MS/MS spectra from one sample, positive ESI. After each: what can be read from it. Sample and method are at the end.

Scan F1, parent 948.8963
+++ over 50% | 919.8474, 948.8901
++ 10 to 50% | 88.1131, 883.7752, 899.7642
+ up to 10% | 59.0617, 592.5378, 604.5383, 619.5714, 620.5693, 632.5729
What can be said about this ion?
Tentative composition C60H118NO6+. This scan alone may not settle the call. RT 10.8 min.

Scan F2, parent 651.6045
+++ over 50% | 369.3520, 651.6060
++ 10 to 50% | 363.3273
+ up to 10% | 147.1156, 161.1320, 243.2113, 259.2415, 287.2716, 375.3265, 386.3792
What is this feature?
Tentatively the lipid CE 18:1 (C45H78O2, [M+H]+). RT 10.9 min.
Annotated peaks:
- 651.6060 precursor
- 369.3520 C27H45+
- 363.3273 C24H43O2+

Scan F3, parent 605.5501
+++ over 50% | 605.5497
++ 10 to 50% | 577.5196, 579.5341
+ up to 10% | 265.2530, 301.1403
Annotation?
Likely inorganic or metal-containing ion. RT 10.8 min.

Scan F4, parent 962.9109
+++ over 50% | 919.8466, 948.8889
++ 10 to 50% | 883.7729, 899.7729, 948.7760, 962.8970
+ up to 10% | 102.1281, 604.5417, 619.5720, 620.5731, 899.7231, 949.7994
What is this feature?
Tentative composition C61H120NO6+. This scan alone may not settle the call. RT 10.8 min.

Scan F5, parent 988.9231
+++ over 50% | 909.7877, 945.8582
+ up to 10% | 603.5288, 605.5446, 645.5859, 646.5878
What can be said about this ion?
Tentative composition C63H122NO6+. This scan alone may not settle the call. Some main peaks are unassigned, so the spectrum may be mixed. RT 10.9 min.

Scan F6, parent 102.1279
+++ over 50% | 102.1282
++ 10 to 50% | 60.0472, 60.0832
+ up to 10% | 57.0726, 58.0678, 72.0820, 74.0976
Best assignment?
Tentative composition C6H16N+. RT 11.2 min.

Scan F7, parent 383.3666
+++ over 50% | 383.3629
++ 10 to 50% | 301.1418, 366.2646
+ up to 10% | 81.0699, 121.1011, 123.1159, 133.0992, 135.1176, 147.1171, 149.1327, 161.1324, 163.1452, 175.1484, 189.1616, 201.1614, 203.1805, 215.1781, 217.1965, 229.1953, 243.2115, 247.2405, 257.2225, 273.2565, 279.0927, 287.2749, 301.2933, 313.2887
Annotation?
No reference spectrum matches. No confident formula. Low-mass fragments fit 161.1324 C12H17+, 149.1327 C11H17+, 147.1171 C11H15+, 135.1176 C10H15+. RT 11.1 min.

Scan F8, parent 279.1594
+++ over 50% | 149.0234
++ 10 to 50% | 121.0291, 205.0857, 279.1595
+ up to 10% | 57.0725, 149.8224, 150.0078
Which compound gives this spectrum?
Likely Dibutyl phthalate, CCCCOC(=O)c1ccccc1C(=O)OCCCC or a close isomer (C16H22O4, [M+H]+). RT 11.2 min.
Possible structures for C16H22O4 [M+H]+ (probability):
- Dibutyl phthalate, CCCCOC(=O)c1ccccc1C(=O)OCCCC, p=75%
- Diisobutyl phthalate, CC(C)COC(=O)c1ccccc1C(=O)OCC(C)C, p=7%
- not listed, p=18%
Annotated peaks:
- 279.1595 precursor
- 205.0857 C12H13O3+ loss of C4H10O
- 149.0234 C8H5O3+
- 121.0291 C7H5O2+

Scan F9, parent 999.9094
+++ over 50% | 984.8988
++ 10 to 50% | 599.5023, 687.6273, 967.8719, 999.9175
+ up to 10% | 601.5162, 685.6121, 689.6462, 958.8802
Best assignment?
Composition C63H119N2O6+; not identified further. Another ion of the same compound would help confirm this. RT 11.1 min.

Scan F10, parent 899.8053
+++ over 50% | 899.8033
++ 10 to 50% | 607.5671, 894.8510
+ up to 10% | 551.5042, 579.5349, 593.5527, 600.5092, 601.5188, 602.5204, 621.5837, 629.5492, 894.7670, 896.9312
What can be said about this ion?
Composition C56H108NaO6+; not identified further. RT 11.1 min.
Annotated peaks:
- 899.8033 precursor
- 621.5837 C40H77O4+
- 593.5527 C38H73O4+

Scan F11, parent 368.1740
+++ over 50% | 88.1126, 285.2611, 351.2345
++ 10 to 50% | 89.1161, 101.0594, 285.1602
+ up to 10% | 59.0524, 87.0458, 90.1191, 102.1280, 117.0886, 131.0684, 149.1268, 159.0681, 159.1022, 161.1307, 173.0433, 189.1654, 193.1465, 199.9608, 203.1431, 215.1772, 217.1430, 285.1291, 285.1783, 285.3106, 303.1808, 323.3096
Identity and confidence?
Tentative composition C18H27ClN3O3+. RT 10.9 min.
Annotated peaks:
- 159.1022 C8H15O3+
- 159.0681 C7H12ClN2+
- 101.0594 C5H9O2+
- 88.1126 C5H14N+

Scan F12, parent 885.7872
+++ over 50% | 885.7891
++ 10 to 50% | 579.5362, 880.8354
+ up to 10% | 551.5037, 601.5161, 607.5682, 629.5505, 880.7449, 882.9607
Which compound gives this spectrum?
Composition C55H106NaO6+; not identified further. Likely class: Glycerolipids. RT 11.0 min.
Annotated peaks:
- 885.7891 precursor
- 629.5505 C39H74NaO4+
- 607.5682 C39H75O4+
- 601.5161 C37H70NaO4+
- 579.5362 C37H71O4+

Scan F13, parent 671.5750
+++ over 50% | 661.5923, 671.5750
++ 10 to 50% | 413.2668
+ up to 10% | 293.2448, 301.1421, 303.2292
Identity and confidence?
Composition C45H76NaO2+; not identified further. Another ion of the same compound would help confirm this. Some main peaks are unassigned, so the spectrum may be mixed. RT 11.1 min.

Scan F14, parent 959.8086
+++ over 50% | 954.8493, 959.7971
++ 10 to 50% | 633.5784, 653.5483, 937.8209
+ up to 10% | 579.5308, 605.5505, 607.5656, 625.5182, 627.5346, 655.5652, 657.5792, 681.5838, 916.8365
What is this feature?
Tentative composition C61H108NaO6+. RT 10.8 min.

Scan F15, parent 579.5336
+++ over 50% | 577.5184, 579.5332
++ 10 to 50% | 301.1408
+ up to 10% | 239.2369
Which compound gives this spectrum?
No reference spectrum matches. Ranked ion formulas (unconfirmed): C37H71O4+, score 0.81. RT 10.8 min.

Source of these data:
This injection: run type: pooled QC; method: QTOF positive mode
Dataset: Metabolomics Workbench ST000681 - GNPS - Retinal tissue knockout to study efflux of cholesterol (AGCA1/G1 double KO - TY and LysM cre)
